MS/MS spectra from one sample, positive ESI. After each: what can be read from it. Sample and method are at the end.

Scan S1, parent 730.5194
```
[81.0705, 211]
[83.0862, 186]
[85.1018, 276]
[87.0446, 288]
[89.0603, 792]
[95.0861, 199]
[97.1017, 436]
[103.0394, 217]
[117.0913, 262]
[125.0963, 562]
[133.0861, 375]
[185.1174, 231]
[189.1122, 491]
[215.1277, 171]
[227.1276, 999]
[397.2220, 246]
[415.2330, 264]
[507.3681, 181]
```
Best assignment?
Fragments with one fitting formula: 133.0861 C6H13O3+, 117.0913 C6H13O2+, 103.0394 C4H7O3+, 97.1017 C7H13+, 95.0861 C7H11+, 89.0603 C4H9O2+, 87.0446 C4H7O2+, 85.1018 C6H13+, 83.0862 C6H11+, 81.0705 C6H9+. Often a marker: 133.0861 (polyethylene glycol unit), 89.0603 (polyethylene glycol unit); isomers are possible. tR 5.7 min.

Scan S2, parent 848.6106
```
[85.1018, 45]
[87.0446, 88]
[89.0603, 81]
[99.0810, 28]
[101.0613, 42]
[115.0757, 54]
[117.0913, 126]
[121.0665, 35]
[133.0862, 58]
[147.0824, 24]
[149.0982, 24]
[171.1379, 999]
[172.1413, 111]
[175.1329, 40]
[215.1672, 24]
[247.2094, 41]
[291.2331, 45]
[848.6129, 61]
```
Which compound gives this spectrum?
Fragments with one fitting formula: 171.1379 C10H19O2+, 133.0862 C6H13O3+, 117.0913 C6H13O2+, 115.0757 C6H11O2+, 89.0603 C4H9O2+, 87.0446 C4H7O2+. tR 6.0 min.

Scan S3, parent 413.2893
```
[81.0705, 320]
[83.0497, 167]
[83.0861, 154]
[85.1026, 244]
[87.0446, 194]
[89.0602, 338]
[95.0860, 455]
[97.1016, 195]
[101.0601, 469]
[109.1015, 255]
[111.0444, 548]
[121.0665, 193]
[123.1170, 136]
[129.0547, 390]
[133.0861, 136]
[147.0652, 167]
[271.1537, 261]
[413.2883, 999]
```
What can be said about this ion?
Ion formula probably C23H41O6+. tR 5.6 min.
Annotated peaks: 413.2883 = precursor; 271.1537 = C14H23O5+; 147.0652 = C6H11O4+; 129.0547 = C6H9O3+; 123.1170 = C9H15+; 111.0444 = C6H7O2+; 109.1015 = C8H13+; 101.0601 = C5H9O2+; 97.1016 = C7H13+; 95.0860 = C7H11+; 87.0446 = C4H7O2+; 83.0861 = C6H11+; 83.0497 = C5H7O+; 81.0705 = C6H9+

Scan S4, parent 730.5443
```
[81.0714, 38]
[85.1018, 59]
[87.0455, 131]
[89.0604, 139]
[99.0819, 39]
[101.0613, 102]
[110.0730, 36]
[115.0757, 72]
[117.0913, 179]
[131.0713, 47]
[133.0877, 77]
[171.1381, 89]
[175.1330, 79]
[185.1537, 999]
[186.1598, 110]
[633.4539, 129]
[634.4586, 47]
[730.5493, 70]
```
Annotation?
Fragments with one fitting formula: 171.1381 C10H19O2+, 117.0913 C6H13O2+, 115.0757 C6H11O2+, 89.0604 C4H9O2+, 85.1018 C6H13+. tR 6.1 min.

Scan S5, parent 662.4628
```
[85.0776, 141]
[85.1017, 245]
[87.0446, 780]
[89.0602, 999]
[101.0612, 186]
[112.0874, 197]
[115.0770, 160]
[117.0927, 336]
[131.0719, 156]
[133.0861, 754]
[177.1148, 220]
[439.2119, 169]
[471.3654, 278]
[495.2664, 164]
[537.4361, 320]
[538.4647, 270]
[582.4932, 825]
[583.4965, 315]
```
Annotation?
Fragments with one fitting formula: 133.0861 C6H13O3+, 112.0874 C5H10N3+, 89.0602 C4H9O2+, 87.0446 C4H7O2+, 85.1017 C6H13+. Often a marker: 133.0861 (polyethylene glycol unit), 89.0602 (polyethylene glycol unit); isomers are possible. tR 6.3 min.

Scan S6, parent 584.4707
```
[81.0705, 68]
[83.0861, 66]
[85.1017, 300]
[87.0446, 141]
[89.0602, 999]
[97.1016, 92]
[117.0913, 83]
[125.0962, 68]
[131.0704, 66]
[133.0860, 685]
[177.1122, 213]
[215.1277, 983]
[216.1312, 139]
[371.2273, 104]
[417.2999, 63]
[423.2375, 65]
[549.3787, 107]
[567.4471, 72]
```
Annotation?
C30H66NO9+; most likely C30H62O9 as [M+NH4]+. No structure assigned. This scan alone may not settle the call. tR 5.7 min.
Annotated peaks: 567.4471 = C30H63O9+; 371.2273 = C16H35O9+; 215.1277 = C11H19O4+; 177.1122 = C8H17O4+; 133.0860 = C6H13O3+; 131.0704 = C6H11O3+; 117.0913 = C6H13O2+; 97.1016 = C7H13+; 89.0602 = C4H9O2+; 87.0446 = C4H7O2+; 85.1017 = C6H13+; 83.0861 = C6H11+; 81.0705 = C6H9+

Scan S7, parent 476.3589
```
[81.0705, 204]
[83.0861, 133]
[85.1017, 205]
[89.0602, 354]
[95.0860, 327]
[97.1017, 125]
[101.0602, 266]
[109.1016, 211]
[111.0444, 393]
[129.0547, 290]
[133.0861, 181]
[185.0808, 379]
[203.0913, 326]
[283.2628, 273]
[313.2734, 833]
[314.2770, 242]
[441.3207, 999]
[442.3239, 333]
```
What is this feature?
Ion formula probably C25H50NO7+. tR 5.8 min.
Annotated peaks: 441.3207 = C25H45O6+; 313.2734 = C19H37O3+; 283.2628 = C18H35O2+; 203.0913 = C9H15O5+; 185.0808 = C9H13O4+; 129.0547 = C6H9O3+; 111.0444 = C6H7O2+; 109.1016 = C8H13+; 101.0602 = C5H9O2+; 97.1017 = C7H13+; 95.0860 = C7H11+; 85.1017 = C6H13+; 83.0861 = C6H11+; 81.0705 = C6H9+

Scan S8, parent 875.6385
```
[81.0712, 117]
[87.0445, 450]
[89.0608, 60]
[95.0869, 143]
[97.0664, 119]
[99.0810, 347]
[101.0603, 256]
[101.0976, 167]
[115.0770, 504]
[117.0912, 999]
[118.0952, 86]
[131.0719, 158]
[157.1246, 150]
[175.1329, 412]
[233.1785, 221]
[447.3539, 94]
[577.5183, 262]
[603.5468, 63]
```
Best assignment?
Fragments with one fitting formula: 117.0912 C6H13O2+, 101.0603 C5H9O2+, 99.0810 C6H11O+, 87.0445 C4H7O2+. tR 6.9 min.

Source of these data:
Source given for the study: environmental samples
Acquired on: Q Exactive
Study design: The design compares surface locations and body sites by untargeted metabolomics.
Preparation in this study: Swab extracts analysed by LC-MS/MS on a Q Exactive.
Material: car surface swab
Title: MS Human habitat Group 3
Tags: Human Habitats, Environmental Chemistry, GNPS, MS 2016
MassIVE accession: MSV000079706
